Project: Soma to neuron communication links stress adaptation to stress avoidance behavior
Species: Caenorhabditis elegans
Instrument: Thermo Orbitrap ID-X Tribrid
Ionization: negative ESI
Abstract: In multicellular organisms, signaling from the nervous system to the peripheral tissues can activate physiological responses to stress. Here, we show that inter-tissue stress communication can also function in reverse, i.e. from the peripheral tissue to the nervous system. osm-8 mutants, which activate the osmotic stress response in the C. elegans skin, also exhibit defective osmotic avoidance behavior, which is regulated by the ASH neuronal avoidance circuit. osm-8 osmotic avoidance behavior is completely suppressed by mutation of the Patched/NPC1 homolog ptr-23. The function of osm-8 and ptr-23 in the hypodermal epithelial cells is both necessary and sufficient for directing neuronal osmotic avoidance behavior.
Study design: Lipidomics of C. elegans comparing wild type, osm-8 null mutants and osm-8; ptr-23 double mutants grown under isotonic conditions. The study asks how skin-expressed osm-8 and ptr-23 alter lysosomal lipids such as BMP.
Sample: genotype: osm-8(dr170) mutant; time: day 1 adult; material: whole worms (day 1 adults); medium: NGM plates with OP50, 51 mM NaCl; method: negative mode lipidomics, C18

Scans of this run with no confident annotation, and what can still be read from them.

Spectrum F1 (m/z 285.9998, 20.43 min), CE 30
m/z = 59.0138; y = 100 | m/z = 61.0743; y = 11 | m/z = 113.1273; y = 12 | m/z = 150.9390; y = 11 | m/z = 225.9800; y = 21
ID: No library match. No formula scored well. The spectrum may be mixed.

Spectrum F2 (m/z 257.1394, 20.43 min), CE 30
m/z = 83.0502; y = 55; ion = C5H7O- | m/z = 87.0089; y = 72; ion = C3H3O3- | m/z = 246.2199; y = 44 | m/z = 257.1394; y = 100; ion = C13H21O5- precursor
ID: Ion formula probably C13H21O5-. Estimated probability 0.78. The spectrum may be mixed.

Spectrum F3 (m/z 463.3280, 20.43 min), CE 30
m/z = 59.0139; y = 100; ion = C2H3O2- | m/z = 61.9884; y = 19 | m/z = 143.8310; y = 17 | m/z = 283.2638; y = 97; ion = C18H35O2- | m/z = 403.3090; y = 20
ID: Composition C24H47O8-; not identified further. This scan alone may not settle the call. Estimated probability 0.94.

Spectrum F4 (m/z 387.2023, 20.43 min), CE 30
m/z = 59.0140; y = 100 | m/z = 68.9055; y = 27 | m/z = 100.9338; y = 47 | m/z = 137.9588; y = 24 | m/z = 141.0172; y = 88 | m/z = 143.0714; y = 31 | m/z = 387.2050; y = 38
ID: Ion formula probably C19H31O8-. This scan alone may not settle the call. Much of the strong signal is not assigned to this ion. The spectrum may be mixed.

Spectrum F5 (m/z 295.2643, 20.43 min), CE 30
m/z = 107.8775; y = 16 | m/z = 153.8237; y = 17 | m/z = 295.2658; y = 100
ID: Ion formula probably C19H35O2-. This scan alone may not settle the call.

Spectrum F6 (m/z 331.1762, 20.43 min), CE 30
m/z = 59.0137; y = 100; ion = C2H3O2- | m/z = 87.0086; y = 22; ion = C3H3O3- | m/z = 187.7914; y = 16 | m/z = 331.1809; y = 16
ID: Ion formula probably C16H27O7-. Estimated probability 0.86. The spectrum may be mixed.

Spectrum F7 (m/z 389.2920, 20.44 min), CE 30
m/z = 59.0139; y = 100; ion = C2H3O2-
ID: Composition C21H41O6-; not identified further. This scan alone may not settle the call. Estimated probability 0.95. The spectrum may be mixed.

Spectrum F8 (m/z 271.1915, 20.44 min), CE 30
m/z = 59.0139; y = 56; ion = C2H3O2- | m/z = 109.9492; y = 36 | m/z = 202.1976; y = 40 | m/z = 227.1293; y = 41; ion = C12H19O4- (loss of C3H8) | m/z = 271.1924; y = 100; ion = C15H27O4- precursor
ID: Ion formula probably C15H27O4-. Estimated probability 0.84. The spectrum may be mixed.

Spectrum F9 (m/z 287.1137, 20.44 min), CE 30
m/z = 59.0138; y = 100; ion = C2H3O2- | m/z = 185.9629; y = 4 | m/z = 203.9728; y = 9 | m/z = 227.9732; y = 17 | m/z = 287.1143; y = 3; ion = C13H19O7- precursor
ID: Ion formula probably C13H19O7-. Estimated probability 0.56. The spectrum may be mixed.

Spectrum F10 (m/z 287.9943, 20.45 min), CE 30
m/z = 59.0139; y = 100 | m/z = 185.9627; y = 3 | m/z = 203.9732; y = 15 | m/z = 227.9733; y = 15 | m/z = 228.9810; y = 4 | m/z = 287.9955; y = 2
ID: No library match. Candidate ion formulas, none certain: C8H8N3O5P2- (score 0.48, explains 100%); C6H11NO8PS- (score 0.14, explains 100%). Mass differences fit C2H4O2 to 227.9733.

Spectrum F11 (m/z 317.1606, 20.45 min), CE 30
m/z = 57.0347; y = 20; ion = C3H5O- | m/z = 59.0138; y = 100; ion = C2H3O2- | m/z = 61.9928; y = 18 | m/z = 87.0086; y = 25; ion = C3H3O3- | m/z = 99.0452; y = 36; ion = C5H7O2- | m/z = 113.0608; y = 17; ion = C6H9O2- | m/z = 214.8592; y = 17 | m/z = 234.9785; y = 19 | m/z = 235.9722; y = 20 | m/z = 317.1608; y = 36; ion = C15H25O7- precursor
ID: Ion formula probably C15H25O7-. Estimated probability 0.84.

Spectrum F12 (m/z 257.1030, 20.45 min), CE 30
m/z = 59.0140; y = 42; ion = C2H3O2- | m/z = 87.0088; y = 53; ion = C3H3O3- | m/z = 164.1166; y = 41 | m/z = 257.1044; y = 100; ion = C12H17O6- precursor
ID: Ion formula probably C12H17O6-. Estimated probability 0.89. The spectrum may be mixed.

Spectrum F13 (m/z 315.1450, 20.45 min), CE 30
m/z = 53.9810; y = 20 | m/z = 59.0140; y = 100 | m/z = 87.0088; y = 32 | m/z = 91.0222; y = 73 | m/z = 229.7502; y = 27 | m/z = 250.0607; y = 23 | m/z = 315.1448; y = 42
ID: Composition C15H23O7-; not identified further. This scan alone may not settle the call.

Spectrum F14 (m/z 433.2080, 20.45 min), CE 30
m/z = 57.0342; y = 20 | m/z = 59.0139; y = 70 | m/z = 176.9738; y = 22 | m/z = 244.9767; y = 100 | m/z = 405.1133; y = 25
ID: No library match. No formula scored well. The spectrum may be mixed.

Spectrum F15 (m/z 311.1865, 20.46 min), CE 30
m/z = 58.0078; y = 22 | m/z = 83.0254; y = 30 | m/z = 223.2075; y = 100; ion = C15H27O- (loss of C2O4) | m/z = 267.1966; y = 45; ion = C16H27O3- (loss of CO2)
ID: Likely formula C17H28O5 ([M-H]-, ion C17H27O5-). Estimated probability 0.72. The spectrum may be mixed.
Ranked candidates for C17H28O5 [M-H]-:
COC(C)(C)CCCC(C)CC=C(C(=O)O)C(C)=CC(=O)O, p=0.45
5-oxo-2-(1-oxododecan-2-yl)oxolane-2-carboxylic acid, CCCCCCCCCCC(C=O)C1(C(=O)O)CCC(=O)O1, p=0.05
not listed, p=0.50

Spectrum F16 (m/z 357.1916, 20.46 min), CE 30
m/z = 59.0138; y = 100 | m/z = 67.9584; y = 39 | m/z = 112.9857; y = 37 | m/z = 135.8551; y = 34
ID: Ion formula probably C18H29O7-. Much of the strong signal is not assigned to this ion. The spectrum may be mixed.

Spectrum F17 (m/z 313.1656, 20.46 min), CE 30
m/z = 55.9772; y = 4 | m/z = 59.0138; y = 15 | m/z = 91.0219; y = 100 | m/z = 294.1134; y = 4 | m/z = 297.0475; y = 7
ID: Composition C16H25O6-; not identified further. This ion alone may not settle the call. Much of the strong signal is not assigned to this ion. The spectrum may be mixed.

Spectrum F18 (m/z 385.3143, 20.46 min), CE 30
m/z = 59.0138; y = 57; ion = C2H3O2- | m/z = 107.9316; y = 26 | m/z = 295.9984; y = 25 | m/z = 333.7061; y = 25 | m/z = 369.2845; y = 100; ion = C22H41O2S- (loss of CH4) | m/z = 385.3148; y = 49; ion = C23H45O2S- precursor
ID: Ion formula probably C23H45O2S-. This scan alone may not settle the call. Estimated probability 0.85. The spectrum may be mixed.

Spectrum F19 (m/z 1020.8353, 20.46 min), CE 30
m/z = 281.2485; y = 100; ion = C18H33O2- | m/z = 282.2558; y = 14 | m/z = 307.2640; y = 54; ion = C20H35O2- | m/z = 308.2673; y = 45 | m/z = 509.0273; y = 11 | m/z = 601.5511; y = 11
ID: Ion formula probably C61H115NO8P-. This scan alone may not settle the call. Estimated probability 0.86.

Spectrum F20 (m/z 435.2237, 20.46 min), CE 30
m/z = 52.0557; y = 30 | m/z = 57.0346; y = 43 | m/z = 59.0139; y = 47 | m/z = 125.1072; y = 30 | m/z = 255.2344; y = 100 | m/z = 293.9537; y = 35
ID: Ion formula probably C20H35O10-. This ion alone may not settle the call. The spectrum may be mixed.

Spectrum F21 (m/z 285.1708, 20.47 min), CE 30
m/z = 59.0138; y = 100; ion = C2H3O2- | m/z = 74.0011; y = 16 | m/z = 116.9008; y = 19 | m/z = 121.0298; y = 75; ion = C7H5O2-
ID: Ion formula probably C15H25O5-. Estimated probability 0.71. The spectrum may be mixed.

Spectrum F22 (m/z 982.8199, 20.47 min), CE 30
m/z = 267.2330; y = 100; ion = C17H31O2- | m/z = 268.2363; y = 4 | m/z = 281.2488; y = 9; ion = C18H33O2- | m/z = 538.7309; y = 4 | m/z = 732.5919; y = 7; ion = C41H83NO7P- | m/z = 982.8189; y = 49; ion = C58H113NO8P- precursor
ID: Ion formula probably C58H113NO8P-. Estimated probability 0.66.

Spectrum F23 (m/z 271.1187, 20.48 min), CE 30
m/z = 59.0139; y = 67; ion = C2H3O2- | m/z = 87.0086; y = 64; ion = C3H3O3- | m/z = 104.9076; y = 38 | m/z = 159.8570; y = 39 | m/z = 271.1190; y = 100; ion = C13H19O6- precursor
ID: Ion formula probably C13H19O6-. Estimated probability 0.63.

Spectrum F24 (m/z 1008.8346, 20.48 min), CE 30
m/z = 279.2336; y = 17; ion = C18H31O2- | m/z = 281.2489; y = 100; ion = C18H33O2- | m/z = 295.2625; y = 6 | m/z = 330.2497; y = 5 | m/z = 399.0567; y = 5 | m/z = 744.5933; y = 7; ion = C42H83NO7P- | m/z = 1008.8382; y = 35; ion = C60H115NO8P- precursor
ID: Ion formula probably C60H115NO8P-. Estimated probability 0.66.

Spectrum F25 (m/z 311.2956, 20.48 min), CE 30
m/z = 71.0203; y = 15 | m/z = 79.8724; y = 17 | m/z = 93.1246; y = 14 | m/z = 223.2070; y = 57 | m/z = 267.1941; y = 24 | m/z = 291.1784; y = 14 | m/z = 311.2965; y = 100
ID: Ion formula probably C20H39O2-. The spectrum may be mixed.

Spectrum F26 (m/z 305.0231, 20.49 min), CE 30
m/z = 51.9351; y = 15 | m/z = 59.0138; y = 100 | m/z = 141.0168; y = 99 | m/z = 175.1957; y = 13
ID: Likely salt cluster ion: C8H12O8Na3-. This scan alone may not settle the call. Estimated probability 0.95. The spectrum may be mixed.

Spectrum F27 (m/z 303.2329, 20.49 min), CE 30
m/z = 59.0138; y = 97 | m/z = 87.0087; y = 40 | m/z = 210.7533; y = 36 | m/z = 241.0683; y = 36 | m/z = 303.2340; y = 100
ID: Ion formula probably C20H31O2-. This scan alone may not settle the call. The spectrum may be mixed.

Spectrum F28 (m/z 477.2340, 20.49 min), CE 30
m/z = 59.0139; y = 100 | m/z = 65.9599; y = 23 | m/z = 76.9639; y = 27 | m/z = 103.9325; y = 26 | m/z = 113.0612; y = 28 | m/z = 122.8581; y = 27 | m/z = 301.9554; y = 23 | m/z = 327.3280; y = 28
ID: Ion formula probably C22H37O11-. This scan alone may not settle the call. Much of the strong signal is not assigned to this ion. The spectrum may be mixed.

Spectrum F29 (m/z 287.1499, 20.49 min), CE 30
m/z = 59.0139; y = 100; ion = C2H3O2- | m/z = 185.9632; y = 6 | m/z = 203.9736; y = 11 | m/z = 227.9728; y = 15 | m/z = 228.9806; y = 3
ID: Ion formula probably C14H23O6-. Estimated probability 0.57. The spectrum may be mixed.
